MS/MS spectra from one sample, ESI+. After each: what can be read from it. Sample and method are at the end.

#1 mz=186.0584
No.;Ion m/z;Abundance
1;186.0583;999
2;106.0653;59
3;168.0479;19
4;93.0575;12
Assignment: Best ion formula, uncertain: C8H12NO2S+. This spectrum alone may not be enough to confirm it. (p = 0.81). RT = 1.9 min Collision energy 30.
Peaks: m/z 93.0575 C6H7N+• | m/z 106.0653 C7H8N+ loss of CH4O2S | m/z 168.0479 C8H10NOS+ loss of H2O | m/z 186.0583 C8H12NO2S+ precursor

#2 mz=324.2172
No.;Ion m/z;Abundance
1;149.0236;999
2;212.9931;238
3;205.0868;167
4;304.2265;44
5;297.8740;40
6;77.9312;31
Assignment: Ion C18H30NO4+, likely [M+NH4]+ of C18H26O4; structure open. (p = 0.94). RT = 1.9 min Collision energy 30.
Ranked candidates for C18H26O4 [M+NH4]+: 1-O-butyl 2-O-hexyl benzene-1,2-dicarboxylate, CCCCCCOC(=O)c1ccccc1C(=O)OCCCC 0.13 | not listed 0.87
Peaks: m/z 149.0236 C8H5O3+ loss of C10H25NO

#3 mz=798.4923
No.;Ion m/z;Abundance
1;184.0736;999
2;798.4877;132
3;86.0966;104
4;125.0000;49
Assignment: Best ion formula, uncertain: C42H73NO11P+. Class: Glycerophospholipids. (p = 0.70). RT = 1.9 min Collision energy 30.
Peaks: m/z 86.0966 C5H12N+ | m/z 125.0000 C2H6O4P+ | m/z 184.0736 C5H15NO4P+ | m/z 798.4877 C42H73NO11P+ precursor

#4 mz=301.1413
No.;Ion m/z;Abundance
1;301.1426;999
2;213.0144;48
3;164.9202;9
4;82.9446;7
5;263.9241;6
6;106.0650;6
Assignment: Ion formula C16H22NaO4+; adduct and structure open. This ion alone may not settle the call. RT = 1.9 min Collision energy 30.

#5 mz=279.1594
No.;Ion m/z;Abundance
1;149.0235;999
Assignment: [M+H]+ of C16H22O4; a weak lead is Dibutyl phthalate, CCCCOC(=O)c1ccccc1C(=O)OCCCC or something close to it. (p = 0.64). RT = 2.0 min Collision energy 30.
Ranked candidates for C16H22O4 [M+H]+: Dibutyl phthalate, CCCCOC(=O)c1ccccc1C(=O)OCCCC 0.48 | Diisobutyl phthalate, CC(C)COC(=O)c1ccccc1C(=O)OCC(C)C 0.06 | Octyl hydrogen phthalate, CCCCCCCCOC(=O)c1ccccc1C(=O)O 0.05 | not listed 0.41
Peaks: m/z 149.0235 C8H5O3+ loss of C8H18O

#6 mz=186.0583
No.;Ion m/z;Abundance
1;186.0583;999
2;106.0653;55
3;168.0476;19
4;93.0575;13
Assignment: Best ion formula, uncertain: C8H12NO2S+. This spectrum alone may not be enough to confirm it. (p = 0.72). RT = 2.0 min Collision energy 30.
Peaks: m/z 93.0575 C6H7N+• | m/z 106.0653 C7H8N+ loss of CH4O2S | m/z 168.0476 C8H10NOS+ loss of H2O | m/z 186.0583 C8H12NO2S+ precursor

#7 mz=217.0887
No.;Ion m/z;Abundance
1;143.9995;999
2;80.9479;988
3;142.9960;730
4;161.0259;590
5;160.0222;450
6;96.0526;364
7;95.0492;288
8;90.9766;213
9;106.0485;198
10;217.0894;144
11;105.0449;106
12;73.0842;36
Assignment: Precursor loses C4H8 to 161.0259. Fragments with one fitting formula: 95.0492 C6H7O+. RT = 2.0 min Collision energy 30.

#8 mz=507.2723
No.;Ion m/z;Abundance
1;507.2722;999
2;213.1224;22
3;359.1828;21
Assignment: Ion formula C29H40NaO6+; adduct and structure open. This scan alone may not settle the call. RT = 2.0 min Collision energy 30.

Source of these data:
Organism: Arabidopsis thaliana
Instrument: Thermo Q Exactive HF hybrid Orbitrap
Material: plant tissue
Method: lipidomics, CSH C18, positive mode
Study: Arabidopsis Nit1 knockout metabolomics
Repository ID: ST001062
